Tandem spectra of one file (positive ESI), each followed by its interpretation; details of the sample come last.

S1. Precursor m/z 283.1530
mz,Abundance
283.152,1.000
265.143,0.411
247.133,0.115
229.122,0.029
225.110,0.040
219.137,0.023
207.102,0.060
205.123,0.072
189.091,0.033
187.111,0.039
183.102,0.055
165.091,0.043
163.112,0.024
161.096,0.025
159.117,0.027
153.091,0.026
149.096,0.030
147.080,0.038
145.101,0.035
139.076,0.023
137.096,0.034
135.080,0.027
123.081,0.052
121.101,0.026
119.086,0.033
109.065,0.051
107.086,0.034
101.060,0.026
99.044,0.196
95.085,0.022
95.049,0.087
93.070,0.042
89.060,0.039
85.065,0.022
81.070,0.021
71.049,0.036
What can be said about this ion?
Precursor loses H2O to 265.143. By mass alone: 163.112 C11H15O+, 159.117 C12H15+, 149.096 C10H13O+, 145.101 C11H13+, 139.076 C8H11O2+, 137.096 C9H13O+, 135.080 C9H11O+, 123.081 C8H11O+, 121.101 C9H13+, 119.086 C9H11+, 109.065 C7H9O+, 107.086 C8H11+, 101.060 C5H9O2+, 99.044 C5H7O2+, 95.085 C7H11+, 95.049 C6H7O+, 93.070 C7H9+, 89.060 C4H9O2+, 85.065 C5H9O+, 81.070 C6H9+, 71.049 C4H7O+. Formula: undetermined. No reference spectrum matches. Observed at 2.2 min.

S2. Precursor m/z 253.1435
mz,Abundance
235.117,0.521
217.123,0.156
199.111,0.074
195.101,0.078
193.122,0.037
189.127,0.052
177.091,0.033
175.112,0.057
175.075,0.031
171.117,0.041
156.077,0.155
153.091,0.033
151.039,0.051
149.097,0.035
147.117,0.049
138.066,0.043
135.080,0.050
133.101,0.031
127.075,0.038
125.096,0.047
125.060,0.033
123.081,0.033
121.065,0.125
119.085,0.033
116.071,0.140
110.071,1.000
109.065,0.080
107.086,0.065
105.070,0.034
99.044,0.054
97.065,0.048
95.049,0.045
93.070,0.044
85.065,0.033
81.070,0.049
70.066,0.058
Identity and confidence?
Composition C14H21O4+; not identified further. This scan alone may not settle the call. Observed at 2.6 min.

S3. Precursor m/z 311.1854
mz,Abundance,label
293.175,0.145,C17H25O4+ (H2O lost)
293.137,0.145,
275.165,0.172,C17H23O3+ (2 H2O lost)
251.071,0.245,
237.092,0.174,
209.118,0.185,C12H17O3+
189.128,0.158,C13H17O+
181.123,0.136,C11H17O2+
181.050,0.210,C9H9O4+
165.128,0.208,C11H17O+
165.092,0.188,C10H13O2+
163.112,0.150,C11H15O+
153.091,0.165,C9H13O2+
149.096,0.230,C10H13O+
147.117,0.134,C11H15+
137.096,0.147,C9H13O+
135.080,0.137,C9H11O+
133.102,0.132,C10H13+
127.112,0.164,C8H15O+
127.076,0.166,C7H11O2+
125.096,1.000,C8H13O+
125.060,0.232,C7H9O2+
123.081,0.377,C8H11O+
121.101,0.199,C9H13+
119.086,0.177,C9H11+
109.065,0.310,C7H9O+
107.086,0.337,C8H11+
99.080,0.147,C6H11O+
99.044,0.424,C5H7O2+
97.065,0.159,C6H9O+
95.086,0.201,C7H11+
95.049,0.138,C6H7O+
93.070,0.211,C7H9+
81.070,0.139,C6H9+
71.050,0.135,C4H7O+
69.034,0.198,C4H5O+
Which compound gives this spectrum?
Ion formula probably C17H27O5+. This scan alone may not settle the call. Confidence 0.82. Observed at 2.7 min.

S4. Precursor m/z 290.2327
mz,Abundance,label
290.232,0.124,C15H32NO4+ (precursor)
255.159,0.084,
244.190,0.077,C13H26NO3+ (C2H6O lost)
237.148,0.072,
227.165,1.000,C13H23O3+ (C2H9NO lost)
227.130,0.065,
209.154,0.991,C13H21O2+ (C2H11NO2 lost)
209.122,0.053,
195.102,0.279,
191.143,0.156,C13H19O+ (C2H13NO3 lost)
181.050,0.105,
179.141,0.055,
173.132,0.068,C13H17+
153.092,0.133,C9H13O2+
151.112,0.192,C10H15O+
149.133,0.065,C11H17+
149.097,0.072,C10H13O+
141.091,0.110,C8H13O2+
135.080,0.118,C9H11O+
133.138,0.053,
133.102,0.149,C10H13+
127.112,0.182,C8H15O+
127.075,0.241,C7H11O2+
125.096,0.200,C8H13O+
123.080,0.263,C8H11O+
109.101,0.231,C8H13+
109.064,0.052,C7H9O+
107.085,0.070,C8H11+
99.044,0.360,C5H7O2+
95.086,0.108,C7H11+
95.049,0.058,C6H7O+
93.070,0.069,C7H9+
85.065,0.230,C5H9O+
81.070,0.077,C6H9+
72.081,0.096,
71.050,0.091,C4H7O+
Best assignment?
Ion formula probably C15H32NO4+. Confidence 0.59. Observed at 2.8 min.

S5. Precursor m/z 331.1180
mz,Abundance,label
331.118,1.000,C18H19O6+ (precursor)
303.124,0.047,C17H19O5+ (CO lost)
299.091,0.110,C17H15O5+ (CH4O lost)
281.084,0.041,
271.096,0.098,C16H15O4+ (C2H4O2 lost)
256.073,0.040,C15H12O4+•
253.086,0.062,C16H13O3+ (C2H6O3 lost)
243.103,0.047,
239.070,0.063,C15H11O3+ (C3H8O3 lost)
238.064,0.066,C15H10O3+•
225.091,0.056,C15H13O2+
223.076,0.044,C15H11O2+
211.076,0.139,C14H11O2+
210.068,0.039,C14H10O2+•
209.060,0.045,C14H9O2+
207.065,0.043,C11H11O4+
183.081,0.093,C13H11O+
181.065,0.056,C13H9O+
177.055,0.046,C10H9O3+
171.117,0.037,C13H15+
167.070,0.061,C9H11O3+
165.070,0.048,C13H9+
163.076,0.045,C10H11O2+
151.076,0.095,C9H11O2+
151.039,0.047,C8H7O3+
149.060,0.105,C9H9O2+
137.060,0.199,C8H9O2+
129.055,0.037,C6H9O3+
123.081,0.041,C8H11O+
109.065,0.059,C7H9O+
101.060,0.043,C5H9O2+
99.044,0.091,C5H7O2+
95.086,0.037,C7H11+
91.054,0.042,C7H7+
83.086,0.052,C6H11+
71.049,0.039,C4H7O+
Identity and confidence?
Ion C18H19O6+, likely [M+H]+ of C18H18O6; structure open. Confidence 0.76. Observed at 3.0 min.

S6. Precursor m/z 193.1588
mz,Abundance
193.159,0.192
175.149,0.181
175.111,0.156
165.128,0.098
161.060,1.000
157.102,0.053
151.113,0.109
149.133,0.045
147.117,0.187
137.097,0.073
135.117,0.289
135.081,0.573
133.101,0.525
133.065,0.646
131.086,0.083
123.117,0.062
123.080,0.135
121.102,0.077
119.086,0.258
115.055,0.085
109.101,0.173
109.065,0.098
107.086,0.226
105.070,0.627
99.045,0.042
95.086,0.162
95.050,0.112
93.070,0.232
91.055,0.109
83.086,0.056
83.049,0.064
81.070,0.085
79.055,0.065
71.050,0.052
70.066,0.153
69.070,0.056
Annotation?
Precursor loses H2O to 175.149, C3H6 to 151.113, C2H6O to 147.117. By mass alone: 147.117 C11H15+, 135.117 C10H15+, 135.081 C9H11O+, 133.101 C10H13+, 123.080 C8H11O+, 119.086 C9H11+, 109.101 C8H13+, 109.065 C7H9O+, 107.086 C8H11+, 105.070 C8H9+, 95.086 C7H11+, 95.050 C6H7O+, 93.070 C7H9+, 91.055 C7H7+, 83.086 C6H11+, 83.049 C5H7O+, 81.070 C6H9+, 79.055 C6H7+, 71.050 C4H7O+. Formula: undetermined. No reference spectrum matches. Observed at 3.4 min.

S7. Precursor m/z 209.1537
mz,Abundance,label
209.154,0.684,C13H21O2+ (precursor)
191.143,0.207,C13H19O+ (H2O lost)
181.086,0.164,
177.055,0.417,
173.132,0.190,C13H17+ (2 H2O lost)
163.112,0.176,C11H15O+ (C2H6O lost)
153.091,0.244,C9H13O2+ (C4H8 lost)
151.112,0.370,C10H15O+ (C3H6O lost)
149.060,1.000,
145.101,0.155,C11H13+ (C2H8O2 lost)
139.112,0.468,C9H15O+ (C4H6O lost)
135.081,0.213,C9H11O+ (C4H10O lost)
133.101,0.403,C10H13+ (C3H8O2 lost)
125.060,0.428,C7H9O2+ (C6H12 lost)
123.117,0.196,C9H15+ (C4H6O2 lost)
123.081,0.302,C8H11O+ (C5H10O lost)
121.101,0.287,C9H13+ (C4H8O2 lost)
121.065,0.692,C8H9O+ (C5H12O lost)
119.086,0.169,C9H11+ (C4H10O2 lost)
109.065,0.208,C7H9O+
107.086,0.340,C8H11+
106.041,0.473,C7H6O+•
105.070,0.149,C8H9+
99.081,0.151,C6H11O+
99.044,0.208,C5H7O2+
97.065,0.162,C6H9O+
95.086,0.183,C7H11+
95.049,0.204,C6H7O+
93.070,0.355,C7H9+
93.034,0.242,C6H5O+
91.054,0.201,C7H7+
81.070,0.328,C6H9+
79.054,0.179,C6H7+
71.049,0.462,C4H7O+
69.070,0.155,C5H9+
69.034,0.173,C4H5O+
What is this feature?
Ion C13H21O2+, likely [M+H]+ of C13H20O2; structure open. Confidence 0.81. Observed at 3.4 min.
Ranked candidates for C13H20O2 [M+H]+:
0.10 CC(=O)C=CC12OC1(C)CCCC2(C)C
0.06 hydroxy-beta-ionone, CC(=O)C=CC1=C(C)CC(O)CC1(C)C
0.84 other

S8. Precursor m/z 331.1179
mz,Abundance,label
331.118,1.000,C18H19O6+ (precursor)
303.122,0.158,C17H19O5+ (CO lost)
299.092,0.373,C17H15O5+ (CH4O lost)
296.196,0.035,
288.099,0.033,
284.070,0.035,
273.077,0.030,
271.097,0.081,C16H15O4+ (C2H4O2 lost)
267.066,0.036,C16H11O4+ (C2H8O2 lost)
257.082,0.043,C15H13O4+ (C3H6O2 lost)
256.073,0.051,C15H12O4+•
253.086,0.043,C16H13O3+ (C2H6O3 lost)
243.103,0.075,C15H15O3+ (C3H4O3 lost)
241.086,0.035,C15H13O3+ (C3H6O3 lost)
240.079,0.045,C15H12O3+•
239.071,0.060,C15H11O3+ (C3H8O3 lost)
238.063,0.044,C15H10O3+•
228.079,0.047,C14H12O3+•
225.092,0.053,C15H13O2+
212.084,0.037,C14H12O2+•
211.075,0.142,C14H11O2+
210.121,0.079,
210.069,0.045,C14H10O2+•
209.117,0.047,
195.081,0.039,C14H11O+
183.081,0.116,C13H11O+
181.065,0.055,C13H9O+
179.071,0.063,C10H11O3+
177.055,0.045,C10H9O3+
167.071,0.049,C9H11O3+
165.071,0.057,C13H9+
151.076,0.032,C9H11O2+
149.060,0.092,C9H9O2+
137.060,0.122,C8H9O2+
119.050,0.041,C8H7O+
91.054,0.034,C7H7+
What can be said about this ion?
Ion C18H19O6+, likely [M+H]+ of C18H18O6; structure open. Confidence 0.74. Observed at 3.6 min.

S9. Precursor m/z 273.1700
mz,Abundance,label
273.169,0.137,C14H25O5+ (precursor)
241.086,0.027,
227.139,0.048,
217.143,0.094,C11H21O4+ (C3H4O lost)
199.108,0.048,
189.112,0.150,C9H17O4+ (C5H8O lost)
183.113,0.065,
181.097,0.487,
171.102,0.063,C9H15O3+
154.086,0.032,
153.091,0.084,C9H13O2+
153.066,0.311,
149.097,0.023,
149.060,0.030,
137.071,0.037,
135.081,0.072,C9H11O+
126.055,0.027,
125.096,0.306,C8H13O+
125.071,0.084,
109.102,0.025,
107.085,0.115,C8H11+
103.075,1.000,C5H11O2+
99.081,0.058,C6H11O+
97.101,0.183,C7H13+
95.086,0.025,
93.070,0.040,C7H9+
83.086,0.072,C6H11+
83.049,0.024,
82.065,0.076,
81.070,0.025,
79.055,0.039,
75.044,0.625,C3H7O2+
71.049,0.055,C4H7O+
67.055,0.038,
57.034,0.035,
55.055,0.071,C4H7+
Best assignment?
Ion C14H25O5+, likely [M+H]+ of C14H24O5; structure open. This scan alone may not settle the call. Confidence 0.76. Observed at 3.7 min.

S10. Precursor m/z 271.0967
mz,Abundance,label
271.097,1.000,C16H15O4+ (precursor)
243.102,0.046,C15H15O3+ (CO lost)
242.094,0.063,C15H14O3+•
239.070,0.109,C15H11O3+ (CH4O lost)
235.169,0.039,
228.079,0.035,
225.092,0.036,
221.060,0.131,C15H9O2+ (CH6O2 lost)
212.083,0.050,C14H12O2+•
211.076,0.480,C14H11O2+ (C2H4O2 lost)
207.102,0.035,
193.064,0.213,C14H9O+ (C2H6O3 lost)
183.080,0.424,C13H11O+ (C3H4O3 lost)
182.073,0.033,
181.065,0.098,C13H9O+ (C3H6O3 lost)
179.107,0.051,
165.070,0.391,C13H9+
161.096,0.042,
155.086,0.091,C12H11+
153.070,0.093,C12H9+
149.060,0.036,C9H9O2+
141.070,0.034,C11H9+
137.060,0.078,C8H9O2+
127.075,0.034,
125.096,0.037,
121.065,0.034,C8H9O+
119.085,0.036,C9H11+
119.050,0.083,C8H7O+
113.060,0.037,C6H9O2+
107.086,0.048,C8H11+
107.050,0.042,C7H7O+
99.044,0.057,C5H7O2+
95.086,0.051,
95.049,0.037,C6H7O+
91.054,0.134,C7H7+
81.070,0.035,C6H9+
Identity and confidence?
[M+H]+ of C16H14O4; a weak lead is COc1cc(C=Cc2ccc(O)c(C=O)c2)ccc1O or something close to it. Class: Stilbenes. Confidence 0.50. Observed at 3.8 min.
Ranked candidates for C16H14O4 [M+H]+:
0.12 COc1cc(C=Cc2ccc(O)c(C=O)c2)ccc1O
0.05 COc1cc(C=Cc2ccc(O)cc2)cc(C=O)c1O (in silico)
0.83 other

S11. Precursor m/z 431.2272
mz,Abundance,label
413.219,0.187,
317.998,0.039,
245.139,0.155,C12H21O5+
243.123,0.104,C12H19O5+
227.151,0.042,
227.128,1.000,C12H19O4+
189.112,0.235,C9H17O4+
187.097,0.101,C9H15O4+
171.102,0.084,C9H15O3+
169.086,0.063,C9H13O3+
153.091,0.044,C9H13O2+
151.111,0.049,C10H15O+
151.075,0.085,C9H11O2+
141.091,0.138,C8H13O2+
137.060,0.038,
135.080,0.074,C9H11O+
125.096,0.397,C8H13O+
123.081,0.555,C8H11O+
119.086,0.043,C9H11+
109.065,0.038,
107.086,0.093,C8H11+
105.070,0.098,C8H9+
99.081,0.039,
99.044,0.051,C5H7O2+
97.101,0.244,C7H13+
95.086,0.177,C7H11+
93.070,0.046,C7H9+
91.892,0.051,
85.065,0.038,
83.086,0.070,C6H11+
81.070,0.221,C6H9+
79.055,0.108,C6H7+
71.049,0.042,C4H7O+
69.034,0.040,C4H5O+
67.055,0.057,C5H7+
55.055,0.063,C4H7+
What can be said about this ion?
Ion formula probably C21H35O9+. Observed at 3.8 min.

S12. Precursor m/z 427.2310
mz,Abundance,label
427.230,1.000,C20H36NaO8+ (precursor)
267.120,0.061,C12H20NaO5+
239.126,0.065,C11H20NaO4+
227.127,0.024,C10H20NaO4+
217.143,0.079,C11H21O4+
211.094,0.189,C9H16NaO4+
189.112,0.017,C9H17O4+
183.101,0.040,C10H15O3+
165.092,0.033,C10H13O2+
161.095,0.021,
149.096,0.020,C10H13O+
137.096,0.022,C9H13O+
133.086,0.074,C6H13O3+
127.075,0.022,C7H11O2+
125.096,0.084,C8H13O+
125.060,0.019,C7H9O2+
123.080,0.028,C8H11O+
121.101,0.018,C9H13+
109.101,0.019,C8H13+
109.065,0.040,C7H9O+
107.086,0.065,C8H11+
105.069,0.022,C8H9+
101.060,0.018,C5H9O2+
99.044,0.062,C5H7O2+
97.101,0.069,C7H13+
95.085,0.027,C7H11+
89.060,0.114,C4H9O2+
87.044,0.021,C4H7O2+
85.065,0.034,C5H9O+
83.086,0.043,C6H11+
83.049,0.031,C5H7O+
81.070,0.040,C6H9+
73.029,0.023,C3H5O2+
71.050,0.034,C4H7O+
67.054,0.020,C5H7+
59.050,0.121,C3H7O+
Which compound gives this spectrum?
Ion formula probably C20H36NaO8+. Observed at 3.8 min.

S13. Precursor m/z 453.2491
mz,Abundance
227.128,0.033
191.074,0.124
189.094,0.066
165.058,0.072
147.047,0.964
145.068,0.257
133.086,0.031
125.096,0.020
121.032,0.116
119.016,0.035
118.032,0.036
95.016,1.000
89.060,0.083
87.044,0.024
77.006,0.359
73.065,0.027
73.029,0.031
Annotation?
Composition C24H37O8+; not identified further. This scan alone may not settle the call. Some main peaks are unassigned, so the spectrum may be mixed. Observed at 4.1 min.

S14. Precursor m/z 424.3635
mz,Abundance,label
416.756,0.060,
407.336,0.190,C22H47O6+ (NH3 lost)
321.296,0.069,
239.149,0.131,C10H23O6+
221.000,0.054,
186.790,0.049,
177.111,0.085,
133.086,0.371,
109.102,0.051,C8H13+
91.893,0.059,
89.060,1.000,
85.101,0.153,C6H13+
84.030,0.044,
79.972,0.050,
73.065,0.066,C4H9O+
71.086,0.303,C5H11+
57.070,0.181,C4H9+
Identity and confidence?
[M+NH4]+ of C22H46O6; a weak lead is Laureth-5, CCCCCCCCCCCCOCCOCCOCCOCCOCCO or something close to it. Confidence 0.67. Observed at 5.1 min.
Ranked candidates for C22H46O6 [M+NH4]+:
0.67 Laureth-5, CCCCCCCCCCCCOCCOCCOCCOCCOCCO
0.07 CCCCCC(C)CCCCCOCCOCCOCCOCCOCCO
0.06 CCCCCCCCC(C)CCOCCOCCOCCOCCOCCO
0.03 CCCCCCC(C)CCCCOCCOCCOCCOCCOCCO
0.17 other

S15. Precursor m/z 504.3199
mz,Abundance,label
435.153,0.081,
407.337,0.642,C22H47O6+ (H3NO3S lost)
370.115,0.078,
309.108,0.071,
278.931,0.075,
239.149,0.205,C10H23O6+
177.113,0.127,C8H17O4+
133.086,0.563,C6H13O3+
121.954,0.087,
91.890,0.128,
89.060,1.000,C4H9O2+
85.101,0.183,C6H13+
75.910,0.063,
74.885,0.055,
71.086,0.391,C5H11+
59.050,0.067,C3H7O+
57.070,0.418,C4H9+
Identity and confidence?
[M+NH4]+ of C22H46O9S; a weak lead is C12-alkyl-5-ethoxy-sulfate, CCCCCCCCCCCCOCCOCCOCCOCCOCCOS(=O)(=O)O or something close to it. Confidence 0.70. Observed at 5.1 min.
Ranked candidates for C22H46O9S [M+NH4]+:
0.70 C12-alkyl-5-ethoxy-sulfate, CCCCCCCCCCCCOCCOCCOCCOCCOCCOS(=O)(=O)O
0.30 other

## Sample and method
Source: Homo sapiens
Mass spectrometer: Q Exactive
Study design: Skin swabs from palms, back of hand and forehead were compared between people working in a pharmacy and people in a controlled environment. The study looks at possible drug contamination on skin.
Material: skin swab
Project: Pharm vs Control Skin study
